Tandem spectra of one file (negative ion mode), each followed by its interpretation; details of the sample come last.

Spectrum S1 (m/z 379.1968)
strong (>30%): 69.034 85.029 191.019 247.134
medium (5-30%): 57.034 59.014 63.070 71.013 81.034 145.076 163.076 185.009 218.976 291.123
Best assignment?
Peaks explained: 247.134 C15H19O3-, 191.019 C6H7O7-, 163.076 C10H11O2-, 85.029 C4H5O2-, 69.034 C4H5O-, 59.014 C2H3O2-. Ion formula probably C17H31O9-.

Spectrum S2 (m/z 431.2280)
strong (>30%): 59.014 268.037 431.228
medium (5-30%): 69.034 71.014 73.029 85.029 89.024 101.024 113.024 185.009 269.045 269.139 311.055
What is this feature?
Ion formula C21H35O9-; adduct and structure open. This ion alone may not settle the call.

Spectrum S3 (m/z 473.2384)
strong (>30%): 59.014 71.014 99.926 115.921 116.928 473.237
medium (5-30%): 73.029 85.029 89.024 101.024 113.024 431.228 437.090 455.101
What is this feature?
Precursor loses C2H2O to 431.228. Assigned ions: 71.014 C3H3O2-, 59.014 C2H3O2-. Ion formula probably C23H37O10-.

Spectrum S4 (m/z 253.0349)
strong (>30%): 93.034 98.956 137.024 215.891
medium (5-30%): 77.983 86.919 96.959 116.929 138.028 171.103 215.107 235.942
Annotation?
Peaks explained: 137.024 C7H5O3-, 93.034 C6H5O-. Ion C11H9O7-, likely [M-H]- of C11H10O7; structure open.

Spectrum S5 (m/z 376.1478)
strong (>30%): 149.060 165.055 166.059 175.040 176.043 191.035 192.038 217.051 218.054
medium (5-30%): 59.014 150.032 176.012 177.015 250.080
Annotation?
Ion C20H23O7-, likely [M-H]- of C20H24O7; structure open. The selected precursor is its M+1 isotope peak.

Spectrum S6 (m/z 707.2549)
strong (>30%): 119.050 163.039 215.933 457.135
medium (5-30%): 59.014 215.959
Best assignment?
Main product ions: 457.135 C20H25O12-, 119.050 C8H7O-. Ion C34H43O16-, likely [M-H]- of C34H44O16; structure open.

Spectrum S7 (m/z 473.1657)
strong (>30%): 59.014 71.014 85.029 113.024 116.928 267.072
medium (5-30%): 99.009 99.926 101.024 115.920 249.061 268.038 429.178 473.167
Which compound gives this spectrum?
Fragments: 267.072 C9H15O9-, 113.024 C5H5O3-, 59.014 C2H3O2-. Ion C21H29O12-, likely [M-H]- of C21H30O12; structure open.

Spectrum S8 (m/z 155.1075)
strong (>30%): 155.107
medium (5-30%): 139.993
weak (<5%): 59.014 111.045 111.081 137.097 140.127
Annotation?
Precursor loses H2O to 137.097. Fragment formulas: 137.097 C9H13O-, 111.081 C7H11O-. Ion C9H15O2-, likely [M-H]- of C9H16O2; structure open.

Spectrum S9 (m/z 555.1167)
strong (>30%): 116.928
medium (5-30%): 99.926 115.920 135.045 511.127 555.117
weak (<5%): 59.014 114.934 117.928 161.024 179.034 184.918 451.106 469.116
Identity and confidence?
Reads as inorganic or metal-containing ion.

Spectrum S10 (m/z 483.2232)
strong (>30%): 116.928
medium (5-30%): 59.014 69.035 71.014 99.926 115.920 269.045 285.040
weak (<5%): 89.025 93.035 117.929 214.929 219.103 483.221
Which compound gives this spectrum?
By mass alone: 71.014 C3H3O2-, 69.035 C4H5O-, 59.014 C2H3O2-.

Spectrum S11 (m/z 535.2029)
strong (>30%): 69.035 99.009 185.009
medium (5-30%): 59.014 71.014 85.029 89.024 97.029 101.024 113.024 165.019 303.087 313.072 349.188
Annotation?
Ion formula probably C23H35O14-. This ion alone may not settle the call.

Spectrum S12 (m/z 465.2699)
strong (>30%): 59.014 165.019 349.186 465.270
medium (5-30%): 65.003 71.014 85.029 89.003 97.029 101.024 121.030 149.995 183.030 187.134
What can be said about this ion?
Peaks explained: 349.186 C16H29O8-, 165.019 C8H5O4-, 65.003 C4HO-, 59.014 C2H3O2-. Ion formula probably C22H41O10-.

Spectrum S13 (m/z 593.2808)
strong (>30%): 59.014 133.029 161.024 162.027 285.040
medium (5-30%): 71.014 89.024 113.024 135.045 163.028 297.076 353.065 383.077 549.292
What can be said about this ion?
Fragment formulas: 285.040 C15H9O6-, 161.024 C9H5O3-, 133.029 C8H5O2-, 59.014 C2H3O2-. Ion formula probably C27H45O14-.

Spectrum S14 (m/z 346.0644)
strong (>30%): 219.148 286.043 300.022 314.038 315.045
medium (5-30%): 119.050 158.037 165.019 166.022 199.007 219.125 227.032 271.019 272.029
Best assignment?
Precursor loses CH4O to 314.038, C2H6O to 300.022, C2H4O2 to 286.043. Ion formula C17H13O8-; adduct and structure open. The selected precursor is its M+1 isotope peak.

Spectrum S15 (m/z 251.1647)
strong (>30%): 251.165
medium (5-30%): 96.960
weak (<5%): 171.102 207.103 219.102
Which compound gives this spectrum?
Assigned ions: 207.103 C12H15O3-, 171.102 C9H15O3-. Ion formula probably C15H23O3-.

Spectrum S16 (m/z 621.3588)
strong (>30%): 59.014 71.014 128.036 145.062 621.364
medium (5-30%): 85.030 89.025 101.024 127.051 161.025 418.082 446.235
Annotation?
By mass alone: 145.062 C5H9N2O3-, 127.051 C5H7N2O2-, 89.025 C3H5O3-, 71.014 C3H3O2-, 59.014 C2H3O2-. Commonly read as 89.025 (lactate), though other structures fit.

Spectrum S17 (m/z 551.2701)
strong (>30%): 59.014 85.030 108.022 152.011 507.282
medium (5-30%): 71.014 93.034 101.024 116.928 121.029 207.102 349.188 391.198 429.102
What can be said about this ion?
Peaks explained: 507.282 C24H43O11-, 59.014 C2H3O2-. Ion formula probably C25H43O13-.

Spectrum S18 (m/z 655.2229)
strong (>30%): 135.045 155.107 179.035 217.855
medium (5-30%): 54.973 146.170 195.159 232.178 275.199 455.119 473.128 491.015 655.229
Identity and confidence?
Ion formula probably C30H39O16-.

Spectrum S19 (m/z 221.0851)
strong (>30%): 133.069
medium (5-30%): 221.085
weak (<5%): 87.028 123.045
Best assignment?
Candidate ion formulas, none certain: C9H17O4S- (82% of fragment height). The first would be C9H18O4S as [M-H]-. If C9H17O4S-: peaks explained: 133.069 C6H13OS-, 123.045 C7H7O2-.

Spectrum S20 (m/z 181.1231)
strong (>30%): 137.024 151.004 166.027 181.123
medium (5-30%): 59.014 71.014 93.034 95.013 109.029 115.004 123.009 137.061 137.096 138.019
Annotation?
Fragments: 137.096 C9H13O-, 137.061 C8H9O2-, 109.029 C6H5O2-, 93.034 C6H5O-, 71.014 C3H3O2-, 59.014 C2H3O2-. Ion C11H17O2-, likely [M-H]- of C11H18O2; structure open.

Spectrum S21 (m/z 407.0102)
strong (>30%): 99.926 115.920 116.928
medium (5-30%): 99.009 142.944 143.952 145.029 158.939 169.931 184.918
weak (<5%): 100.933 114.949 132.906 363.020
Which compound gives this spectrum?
Reads as inorganic or metal-containing ion.

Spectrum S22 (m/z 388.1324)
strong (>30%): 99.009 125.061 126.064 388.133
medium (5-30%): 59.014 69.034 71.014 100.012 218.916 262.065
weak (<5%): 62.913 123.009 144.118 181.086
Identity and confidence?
Ion C17H23O10-, likely [M-H]- of C17H24O10; structure open. The selected precursor is its M+1 isotope peak.

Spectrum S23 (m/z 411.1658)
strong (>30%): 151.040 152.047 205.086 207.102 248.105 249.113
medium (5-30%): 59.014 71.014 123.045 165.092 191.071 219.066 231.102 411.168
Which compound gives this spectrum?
Precursor loses C6H10O5 to 249.113, C6H12O6 to 231.102. Candidate ion formulas, none certain: C20H27O9- (98% of fragment height); C21H31O4S2- (98% of fragment height). The first would be C20H28O9 as [M-H]-. If C20H27O9-: assigned ions: 249.113 C14H17O4-, 207.102 C12H15O3-, 205.086 C12H13O3-, 151.040 C8H7O3-.

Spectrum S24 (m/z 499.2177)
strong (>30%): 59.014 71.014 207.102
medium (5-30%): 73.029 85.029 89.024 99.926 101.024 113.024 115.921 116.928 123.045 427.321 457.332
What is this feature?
Assigned ions: 207.102 C12H15O3-, 71.014 C3H3O2-, 59.014 C2H3O2-. Ion formula probably C24H35O11-.

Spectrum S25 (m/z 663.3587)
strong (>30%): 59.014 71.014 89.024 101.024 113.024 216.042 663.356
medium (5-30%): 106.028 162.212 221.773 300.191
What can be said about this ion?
By mass alone: 113.024 C5H5O3-, 101.024 C4H5O3-, 89.024 C3H5O3-, 71.014 C3H3O2-, 59.014 C2H3O2-. Commonly read as 113.024 (hexuronic acid or hexose fragment), 89.024 (lactate), though other structures fit.

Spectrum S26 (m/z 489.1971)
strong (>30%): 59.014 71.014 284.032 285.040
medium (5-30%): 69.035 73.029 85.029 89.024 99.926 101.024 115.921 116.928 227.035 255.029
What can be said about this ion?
Main product ions: 101.024 C4H5O3-, 71.014 C3H3O2-, 59.014 C2H3O2-. Ion formula probably C22H33O12-.

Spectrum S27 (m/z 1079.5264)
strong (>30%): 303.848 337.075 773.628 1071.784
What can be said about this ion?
Ion formula probably C51H83O24-. Much of the strong signal is not assigned to this ion.

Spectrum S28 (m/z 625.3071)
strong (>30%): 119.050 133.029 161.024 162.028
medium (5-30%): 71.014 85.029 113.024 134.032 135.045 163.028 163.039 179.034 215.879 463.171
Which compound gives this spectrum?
Ion C28H49O15-, likely [M+HCOO]- of C27H48O13; structure open. This ion alone may not settle the call.

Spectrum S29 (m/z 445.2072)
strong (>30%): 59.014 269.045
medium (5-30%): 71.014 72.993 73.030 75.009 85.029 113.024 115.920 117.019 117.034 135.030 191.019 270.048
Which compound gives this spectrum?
Main product ions: 85.029 C4H5O2-, 59.014 C2H3O2-. Ion formula probably C21H33O10-.
